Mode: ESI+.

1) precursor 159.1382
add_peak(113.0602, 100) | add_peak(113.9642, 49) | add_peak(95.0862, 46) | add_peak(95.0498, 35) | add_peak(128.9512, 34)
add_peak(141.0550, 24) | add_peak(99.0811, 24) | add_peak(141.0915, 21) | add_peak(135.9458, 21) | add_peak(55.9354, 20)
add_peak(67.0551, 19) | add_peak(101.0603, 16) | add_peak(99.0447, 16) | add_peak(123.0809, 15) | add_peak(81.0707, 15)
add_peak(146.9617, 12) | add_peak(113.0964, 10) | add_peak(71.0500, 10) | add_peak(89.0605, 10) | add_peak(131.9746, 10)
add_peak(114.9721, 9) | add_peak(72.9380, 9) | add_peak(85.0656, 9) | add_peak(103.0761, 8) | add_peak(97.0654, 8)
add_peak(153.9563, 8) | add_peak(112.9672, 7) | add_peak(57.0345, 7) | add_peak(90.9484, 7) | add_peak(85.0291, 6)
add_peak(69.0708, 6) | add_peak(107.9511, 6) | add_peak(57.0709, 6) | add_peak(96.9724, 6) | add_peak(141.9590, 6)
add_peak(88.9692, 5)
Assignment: Likely formula C9H18O2 ([M+H]+, ion C9H19O2+). Some main peaks are unassigned, so the spectrum may be mixed. Observed at 582 s.

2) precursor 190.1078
add_peak(127.0758, 100) [C7H11O2+ (loss of CH5NO2)] | add_peak(155.0707, 75) [C8H11O3+ (loss of H2O + NH3)] | add_peak(173.0815, 40) [C8H13O4+ (loss of NH3)] | add_peak(108.9048, 30) | add_peak(149.9311, 29)
add_peak(115.0760, 23) [C6H11O2+ (loss of C2H5NO2)] | add_peak(167.0560, 22) | add_peak(113.0603, 20) [C6H9O2+ (loss of C2H7NO2)] | add_peak(97.0655, 18) [C6H9O+ (loss of C2H7NO3)] | add_peak(85.0655, 18) [C5H9O+]
add_peak(149.0455, 9) | add_peak(109.0658, 9) [C7H9O+ (loss of CH7NO3)] | add_peak(121.9665, 8) | add_peak(137.0601, 8) [C8H9O2+ (loss of 2 H2O + NH3)] | add_peak(95.0862, 6) [C7H11+ (loss of CH5NO4)]
add_peak(155.1068, 6) | add_peak(109.1019, 6) | add_peak(81.0707, 5) [C6H9+] | add_peak(111.0810, 5) [C7H11O+ (loss of CH5NO3)]
Assignment: Likely formula C8H12O4 ([M+NH4]+, ion C8H16NO4+). Observed at 586 s.
Possible structures for C8H12O4 [M+NH4]+ (probability): CC1(CCC(=O)O)CCC(=O)O1 (in silico) 0.11; 2-(7-oxooxepan-2-yl)acetic acid, O=C(O)CC1CCCCC(=O)O1 0.08; CC1(C)OC(=O)CC1CC(=O)O 0.04; 2-(3,3-dimethyl-5-oxooxolan-2-yl)acetic acid, CC1(C)CC(=O)OC1CC(=O)O 0.04; other 0.73

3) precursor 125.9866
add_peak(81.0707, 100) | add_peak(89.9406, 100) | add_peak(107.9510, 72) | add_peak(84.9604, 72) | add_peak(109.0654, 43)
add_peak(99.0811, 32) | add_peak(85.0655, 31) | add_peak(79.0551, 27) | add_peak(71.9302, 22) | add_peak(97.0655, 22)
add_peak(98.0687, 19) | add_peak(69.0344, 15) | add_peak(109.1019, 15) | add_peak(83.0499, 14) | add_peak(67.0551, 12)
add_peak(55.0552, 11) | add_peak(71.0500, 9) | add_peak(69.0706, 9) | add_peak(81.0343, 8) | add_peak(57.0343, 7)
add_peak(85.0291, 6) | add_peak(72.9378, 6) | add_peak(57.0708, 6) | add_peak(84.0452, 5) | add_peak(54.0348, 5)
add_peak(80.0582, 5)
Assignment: No annotation. Observed at 587 s.

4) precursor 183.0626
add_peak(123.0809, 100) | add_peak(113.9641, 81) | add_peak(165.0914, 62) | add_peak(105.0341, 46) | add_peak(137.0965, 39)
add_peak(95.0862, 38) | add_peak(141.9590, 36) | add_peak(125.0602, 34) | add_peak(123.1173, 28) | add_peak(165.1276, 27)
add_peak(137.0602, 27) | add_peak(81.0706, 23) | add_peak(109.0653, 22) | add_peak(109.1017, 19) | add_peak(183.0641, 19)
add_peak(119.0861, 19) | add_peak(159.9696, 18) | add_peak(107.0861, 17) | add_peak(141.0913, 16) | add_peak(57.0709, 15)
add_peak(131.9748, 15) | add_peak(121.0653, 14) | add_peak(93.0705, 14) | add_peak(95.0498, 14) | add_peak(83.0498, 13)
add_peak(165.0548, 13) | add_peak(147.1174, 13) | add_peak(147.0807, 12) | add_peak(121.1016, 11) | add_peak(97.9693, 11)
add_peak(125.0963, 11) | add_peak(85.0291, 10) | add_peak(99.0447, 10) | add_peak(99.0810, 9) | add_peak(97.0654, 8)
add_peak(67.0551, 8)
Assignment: Low-mass fragments fit 99.0447 C5H7O2+, 97.0654 C6H9O+, 85.0291 C4H5O2+, 83.0498 C5H7O+, 81.0706 C6H9+, 67.0551 C5H7+, 57.0709 C4H9+. Observed at 582 s.

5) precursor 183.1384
add_peak(165.0914, 100) | add_peak(123.0809, 91) | add_peak(113.9641, 89) | add_peak(125.0601, 60) [C7H9O2+ (loss of C4H10)] | add_peak(105.0340, 47)
add_peak(137.0965, 41) [C9H13O+ (loss of C2H6O)] | add_peak(95.0862, 40) [C7H11+ (loss of C4H8O2)] | add_peak(141.9590, 36) | add_peak(141.0914, 35) [C8H13O2+ (loss of C3H6)] | add_peak(83.0499, 30) [C5H7O+]
add_peak(137.0600, 27) | add_peak(109.0653, 26) [C7H9O+ (loss of C4H10O)] | add_peak(159.9695, 24) | add_peak(109.1016, 24) [C8H13+ (loss of C3H6O2)] | add_peak(123.1172, 24) [C9H15+ (loss of C2H4O2)]
add_peak(81.0706, 20) [C6H9+] | add_peak(85.0291, 20) [C4H5O2+ (loss of C7H14)] | add_peak(99.0810, 19) [C6H11O+ (loss of C5H8O)] | add_peak(165.1278, 19) [C11H17O+ (loss of H2O)] | add_peak(131.9744, 19)
add_peak(119.0860, 18) [C9H11+ (loss of C2H8O2)] | add_peak(57.0708, 17) [C4H9+] | add_peak(121.0652, 16) [C8H9O+ (loss of C3H10O)] | add_peak(183.1380, 15) [C11H19O2+ precursor] | add_peak(147.0807, 15)
add_peak(107.0861, 14) [C8H11+ (loss of C3H8O2)] | add_peak(165.0547, 14) | add_peak(93.0705, 14) [C7H9+ (loss of C4H10O2)] | add_peak(99.0446, 13) [C5H7O2+ (loss of C6H12)] | add_peak(95.0499, 12) [C6H7O+ (loss of C5H12O)]
add_peak(147.1172, 11) [C11H15+ (loss of 2 H2O)] | add_peak(97.9693, 11) | add_peak(121.1015, 11) [C9H13+ (loss of C2H6O2)] | add_peak(97.0654, 10) [C6H9O+ (loss of C5H10O)] | add_peak(72.9381, 10)
add_peak(71.0863, 9) [C5H11+]
Assignment: Likely formula C11H18O2 ([M+H]+, ion C11H19O2+). Observed at 580 s.

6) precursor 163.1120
add_peak(89.0604, 100) | add_peak(57.0708, 59) [C4H9+] | add_peak(145.1015, 33) [C11H13+ (loss of H2O)] | add_peak(55.0552, 31) [C4H7+] | add_peak(121.0652, 28) [C8H9O+ (loss of C3H6)]
add_peak(107.0708, 27) | add_peak(101.0967, 25) | add_peak(163.1123, 25) [C11H15O+ precursor] | add_peak(145.0651, 15) | add_peak(117.0703, 14) [C9H9+ (loss of C2H6O)]
add_peak(83.0863, 12) [C6H11+ (loss of C5H4O)] | add_peak(73.0656, 10) [C4H9O+ (loss of C7H6)] | add_peak(105.0706, 10) [C8H9+ (loss of C3H6O)] | add_peak(135.0807, 8) [C9H11O+ (loss of C2H4)] | add_peak(121.1018, 7) [C9H13+ (loss of C2H2O)]
add_peak(81.0703, 6) [C6H9+ (loss of C5H6O)] | add_peak(107.0860, 6) [C8H11+ (loss of C3H4O)] | add_peak(57.0343, 5) [C3H5O+] | add_peak(59.0500, 5) [C3H7O+] | add_peak(127.0756, 5)
add_peak(91.0550, 4) [C7H7+ (loss of C4H8O)] | add_peak(79.0551, 4) [C6H7+ (loss of C5H8O)]
Assignment: The ion is C11H15O+. Observed at 585 s.

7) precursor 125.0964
add_peak(97.0654, 100) [C6H9O+ (loss of C2H4)] | add_peak(125.0965, 43) [C8H13O+ precursor] | add_peak(79.0550, 34) [C6H7+ (loss of C2H6O)] | add_peak(89.9406, 21) | add_peak(83.0499, 20) [C5H7O+ (loss of C3H6)]
add_peak(69.0708, 19) [C5H9+ (loss of C3H4O)] | add_peak(84.9604, 19) | add_peak(107.9510, 17) | add_peak(54.0348, 17) | add_peak(107.0860, 16) [C8H11+ (loss of H2O)]
add_peak(55.0553, 16) [C4H7+ (loss of C4H6O)] | add_peak(81.0707, 15) [C6H9+ (loss of C2H4O)] | add_peak(97.0291, 12) | add_peak(97.0083, 11) | add_peak(69.0344, 9) [C4H5O+ (loss of C4H8)]
add_peak(67.0551, 8) [C5H7+ (loss of C3H6O)] | add_peak(55.0188, 7) [C3H3O+ (loss of C5H10)] | add_peak(107.0497, 7) | add_peak(84.0452, 6) | add_peak(97.1017, 6) [C7H13+ (loss of CO)]
add_peak(71.9302, 6) | add_peak(81.0343, 4) [C5H5O+ (loss of C3H8)]
Assignment: Likely formula C8H12O ([M+H]+, ion C8H13O+). Observed at 585 s.

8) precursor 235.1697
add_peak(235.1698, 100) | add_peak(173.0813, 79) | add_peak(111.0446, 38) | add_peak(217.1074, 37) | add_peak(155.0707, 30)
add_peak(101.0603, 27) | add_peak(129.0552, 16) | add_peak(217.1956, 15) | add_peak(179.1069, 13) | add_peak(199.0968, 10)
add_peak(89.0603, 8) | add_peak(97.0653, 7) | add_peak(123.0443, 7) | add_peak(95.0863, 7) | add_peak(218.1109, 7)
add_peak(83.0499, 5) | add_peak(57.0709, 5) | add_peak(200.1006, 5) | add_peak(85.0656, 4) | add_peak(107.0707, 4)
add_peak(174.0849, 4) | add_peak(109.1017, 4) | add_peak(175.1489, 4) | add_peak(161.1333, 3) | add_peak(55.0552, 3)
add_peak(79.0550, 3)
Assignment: Ion formula probably C15H23O2+. This spectrum alone may not be enough to confirm it. Observed at 580 s.

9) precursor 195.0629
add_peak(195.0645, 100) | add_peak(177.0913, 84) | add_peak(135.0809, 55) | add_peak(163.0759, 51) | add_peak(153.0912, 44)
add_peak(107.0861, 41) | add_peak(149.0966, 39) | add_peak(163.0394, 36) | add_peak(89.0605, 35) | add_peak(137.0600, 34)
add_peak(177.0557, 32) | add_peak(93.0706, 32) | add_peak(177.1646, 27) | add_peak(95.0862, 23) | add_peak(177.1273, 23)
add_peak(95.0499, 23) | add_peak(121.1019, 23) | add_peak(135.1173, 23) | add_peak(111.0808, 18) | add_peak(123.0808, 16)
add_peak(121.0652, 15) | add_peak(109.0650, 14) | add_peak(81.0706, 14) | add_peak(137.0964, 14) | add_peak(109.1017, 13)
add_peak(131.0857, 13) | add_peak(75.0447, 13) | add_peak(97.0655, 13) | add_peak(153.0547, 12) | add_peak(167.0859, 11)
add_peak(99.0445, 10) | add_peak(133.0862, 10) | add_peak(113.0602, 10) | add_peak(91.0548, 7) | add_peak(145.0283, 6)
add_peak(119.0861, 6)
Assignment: The ion is C8H12NaO4+. Another ion of the same compound would help confirm this. Observed at 587 s.

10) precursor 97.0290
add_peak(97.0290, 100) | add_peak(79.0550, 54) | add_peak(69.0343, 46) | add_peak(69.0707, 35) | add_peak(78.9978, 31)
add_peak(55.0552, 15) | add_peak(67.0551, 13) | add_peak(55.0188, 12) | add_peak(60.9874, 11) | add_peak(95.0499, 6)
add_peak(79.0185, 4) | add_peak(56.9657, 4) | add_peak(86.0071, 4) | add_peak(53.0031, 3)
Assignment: The ion is C5H5O2+. May be an in-source fragment. Observed at 578 s.

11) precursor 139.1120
add_peak(97.0654, 100) [C6H9O+ (loss of C3H6)] | add_peak(93.0705, 93) [C7H9+ (loss of C2H6O)] | add_peak(84.9604, 90) | add_peak(95.0498, 82) [C6H7O+ (loss of C3H8)] | add_peak(139.1119, 61) [C9H15O+ precursor]
add_peak(121.0652, 52) | add_peak(121.0288, 46) | add_peak(121.1016, 41) [C9H13+ (loss of H2O)] | add_peak(83.0499, 40) [C5H7O+ (loss of C4H8)] | add_peak(69.0707, 34) [C5H9+ (loss of C4H6O)]
add_peak(111.0810, 33) [C7H11O+ (loss of C2H4)] | add_peak(95.0862, 31) [C7H11+ (loss of C2H4O)] | add_peak(79.0550, 23) [C6H7+ (loss of C3H8O)] | add_peak(91.0548, 20) [C7H7+ (loss of C2H8O)] | add_peak(83.0863, 20) [C6H11+ (loss of C3H4O)]
add_peak(81.0706, 20) [C6H9+ (loss of C3H6O)] | add_peak(55.0552, 16) [C4H7+ (loss of C5H8O)] | add_peak(69.0344, 14) [C4H5O+ (loss of C5H10)] | add_peak(111.0445, 13) | add_peak(102.9710, 12)
add_peak(67.0551, 12) [C5H7+ (loss of C4H8O)] | add_peak(105.0454, 10) | add_peak(103.0550, 9) | add_peak(121.0399, 9) | add_peak(81.0343, 8) [C5H5O+ (loss of C4H10)]
add_peak(55.0188, 7) [C3H3O+ (loss of C6H12)] | add_peak(122.0480, 6) | add_peak(116.9726, 6) | add_peak(77.0393, 6) [C6H5+ (loss of C3H10O)] | add_peak(56.9656, 6)
add_peak(97.1018, 5) [C7H13+ (loss of C2H2O)] | add_peak(97.0290, 4) | add_peak(57.0343, 4) [C3H5O+ (loss of C6H10)]
Assignment: Likely formula C9H14O ([M+H]+, ion C9H15O+). Observed at 585 s.

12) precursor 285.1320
add_peak(285.1318, 100) [C12H22NaO6+ precursor] | add_peak(71.0864, 26) [C5H11+] | add_peak(97.0654, 26) [C6H9O+] | add_peak(115.0758, 19) [C6H11O2+] | add_peak(160.9771, 18)
add_peak(139.0759, 16) [C8H11O2+] | add_peak(222.9696, 14) | add_peak(211.0947, 14) [C9H16NaO4+ (loss of C3H6O2)] | add_peak(63.0005, 13) | add_peak(125.0003, 13)
add_peak(57.0709, 13) [C4H9+] | add_peak(109.0653, 13) [C7H9O+] | add_peak(123.0810, 12) | add_peak(267.1224, 12) [C12H20NaO5+ (loss of H2O)] | add_peak(249.1129, 12)
add_peak(151.0755, 11) [C9H11O2+] | add_peak(113.0600, 10) [C6H9O2+] | add_peak(98.9850, 10) | add_peak(209.1181, 10) [C12H17O3+ (loss of H5NaO3)] | add_peak(99.0447, 10) [C5H7O2+]
add_peak(85.1020, 9) [C6H13+] | add_peak(95.0862, 8) [C7H11+] | add_peak(181.0865, 8) [C10H13O3+] | add_peak(137.0966, 8) [C9H13O+] | add_peak(191.1077, 8) [C12H15O2+ (loss of H7NaO4)]
add_peak(111.0446, 7) [C6H7O2+] | add_peak(137.0600, 7) [C8H9O2+] | add_peak(179.1073, 7) [C11H15O2+] | add_peak(221.1174, 7) | add_peak(107.0859, 7) [C8H11+]
add_peak(189.0914, 7) [C12H13O2+ (loss of H9NaO4)] | add_peak(161.0966, 7) [C11H13O+] | add_peak(153.0912, 7) [C9H13O2+] | add_peak(95.0497, 7) [C6H7O+] | add_peak(93.0705, 6) [C7H9+]
add_peak(231.1022, 6)
Assignment: Ion formula probably C12H22NaO6+. Another ion of the same compound would help confirm this. Observed at 587 s.

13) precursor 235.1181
add_peak(173.0813, 100) [C8H13O4+ (loss of C2H6O2)] | add_peak(111.0446, 66) [C6H7O2+] | add_peak(155.0706, 53) [C8H11O3+ (loss of C2H8O3)] | add_peak(101.0603, 43) [C5H9O2+] | add_peak(217.1073, 41) [C10H17O5+ (loss of H2O)]
add_peak(179.1072, 21) | add_peak(129.0552, 21) [C6H9O3+] | add_peak(97.0655, 20) [C6H9O+] | add_peak(217.1954, 14) | add_peak(57.0709, 13) [C4H9+]
add_peak(89.0604, 12) [C4H9O2+] | add_peak(123.0446, 11) [C7H7O2+] | add_peak(83.0500, 10) [C5H7O+] | add_peak(95.0861, 10) [C7H11+] | add_peak(199.0972, 9) [C10H15O4+ (loss of 2 H2O)]
add_peak(107.0709, 7) [C4H11O3+] | add_peak(55.0552, 6) [C4H7+] | add_peak(218.1104, 6) | add_peak(109.1018, 6) [C8H13+] | add_peak(98.0688, 5)
add_peak(200.1007, 5) | add_peak(139.0756, 5) [C8H11O2+ (loss of C2H8O4)] | add_peak(175.1487, 4) | add_peak(191.1800, 4) | add_peak(81.0707, 4) [C6H9+]
Assignment: [M+H]+ of C10H18O6; best candidate, uncertain: 6-[2-(2-hydroxyethoxy)ethoxy]-6-oxohexanoic acid, O=C(O)CCCCC(=O)OCCOCCO. Observed at 581 s.
Possible structures for C10H18O6 [M+H]+ (probability): 6-[2-(2-hydroxyethoxy)ethoxy]-6-oxohexanoic acid, O=C(O)CCCCC(=O)OCCOCCO 0.50; bis(2-hydroxyethyl) hexanedioate, O=C(CCCCC(=O)OCCO)OCCO 0.18; other 0.32

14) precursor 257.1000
add_peak(257.1002, 100) [C10H18NaO6+ precursor] | add_peak(101.0603, 17) [C5H9O2+] | add_peak(111.0811, 13) [C7H11O+] | add_peak(113.0602, 12) [C6H9O2+] | add_peak(109.0654, 11) [C7H9O+]
add_peak(97.0655, 11) [C6H9O+] | add_peak(181.0864, 10) [C10H13O3+ (loss of H5NaO3)] | add_peak(95.0862, 10) [C7H11+] | add_peak(111.0446, 10) [C6H7O2+] | add_peak(193.1234, 9)
add_peak(175.1123, 8) | add_peak(123.0811, 8) | add_peak(153.0916, 7) [C9H13O2+] | add_peak(161.0965, 6) | add_peak(135.0809, 6) [C9H11O+]
add_peak(57.0709, 6) [C4H9+] | add_peak(137.0963, 6) [C9H13O+] | add_peak(151.1120, 6) | add_peak(93.0706, 6) [C7H9+] | add_peak(127.0757, 6) [C7H11O2+]
add_peak(211.1329, 6) | add_peak(221.1178, 5) | add_peak(99.0446, 5) [C5H7O2+] | add_peak(109.1017, 5) [C8H13+] | add_peak(121.1018, 5) [C9H13+]
add_peak(129.0544, 5) | add_peak(139.0755, 5) [C8H11O2+] | add_peak(203.1076, 5) | add_peak(133.1014, 5) | add_peak(169.0865, 5) [C9H13O3+ (loss of CH5NaO3)]
add_peak(193.0865, 5) | add_peak(163.0757, 4) [C10H11O2+ (loss of H7NaO4)] | add_peak(151.0762, 4) [C9H11O2+] | add_peak(107.0862, 4) [C8H11+] | add_peak(81.0708, 4) [C6H9+]
add_peak(199.0973, 4) [C10H15O4+ (loss of H3NaO2)]
Assignment: Ion formula probably C10H18NaO6+. Another ion of the same compound would help confirm this. Observed at 581 s.

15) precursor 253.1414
add_peak(253.1417, 100) [C12H22NaO4+ precursor] | add_peak(195.0998, 70) [C9H16NaO3+ (loss of C3H6O)] | add_peak(175.1121, 8) [C12H15O+ (loss of H7NaO3)] | add_peak(111.0445, 6) [C6H7O2+] | add_peak(235.0968, 6)
add_peak(218.1118, 6) | add_peak(193.0863, 6) | add_peak(135.0810, 6) [C9H11O+] | add_peak(174.0846, 6) | add_peak(95.0862, 5) [C7H11+]
add_peak(151.0753, 5) [C9H11O2+] | add_peak(95.0498, 5) [C6H7O+] | add_peak(235.1329, 4) [C12H20NaO3+ (loss of H2O)] | add_peak(125.0602, 4) [C7H9O2+] | add_peak(165.0909, 4)
add_peak(137.0598, 4) [C8H9O2+] | add_peak(107.0861, 4) [C8H11+] | add_peak(195.0633, 4) [C8H12NaO4+ (loss of C4H10)] | add_peak(97.0654, 4) [C6H9O+] | add_peak(123.0810, 4)
add_peak(109.0652, 4) [C7H9O+] | add_peak(113.0600, 4) [C6H9O2+] | add_peak(147.0805, 4) [C10H11O+] | add_peak(81.0707, 3) [C6H9+] | add_peak(149.0964, 3) [C10H13O+]
add_peak(189.0916, 3) | add_peak(193.1227, 3) [C12H17O2+ (loss of H5NaO2)] | add_peak(153.0914, 3) [C9H13O2+] | add_peak(127.0759, 3) [C7H11O2+] | add_peak(175.0753, 3)
add_peak(177.0911, 3) | add_peak(217.1229, 3)
Assignment: Likely formula C12H22O4 ([M+Na]+, ion C12H22NaO4+). Observed at 582 s.

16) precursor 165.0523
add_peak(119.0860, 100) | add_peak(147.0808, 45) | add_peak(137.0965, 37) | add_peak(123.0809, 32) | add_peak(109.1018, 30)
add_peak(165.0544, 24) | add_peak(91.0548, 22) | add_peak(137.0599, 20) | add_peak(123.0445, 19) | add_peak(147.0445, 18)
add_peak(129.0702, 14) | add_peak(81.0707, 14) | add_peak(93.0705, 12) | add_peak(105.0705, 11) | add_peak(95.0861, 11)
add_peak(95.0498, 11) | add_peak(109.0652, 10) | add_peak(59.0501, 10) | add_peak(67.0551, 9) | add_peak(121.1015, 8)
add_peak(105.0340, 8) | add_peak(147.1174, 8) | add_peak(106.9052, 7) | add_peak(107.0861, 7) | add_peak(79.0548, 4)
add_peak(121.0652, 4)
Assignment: Ion formula probably C7H10NaO3+. Another ion of the same compound would help confirm this. Some main peaks are unassigned, so the spectrum may be mixed. Observed at 580 s.

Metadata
Source given for the study: C57BL/6
Instrument: Q-Exactive
Study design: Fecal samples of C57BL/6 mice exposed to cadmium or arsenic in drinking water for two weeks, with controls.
Method: nanoLC Q-Exactive positive DDA
Data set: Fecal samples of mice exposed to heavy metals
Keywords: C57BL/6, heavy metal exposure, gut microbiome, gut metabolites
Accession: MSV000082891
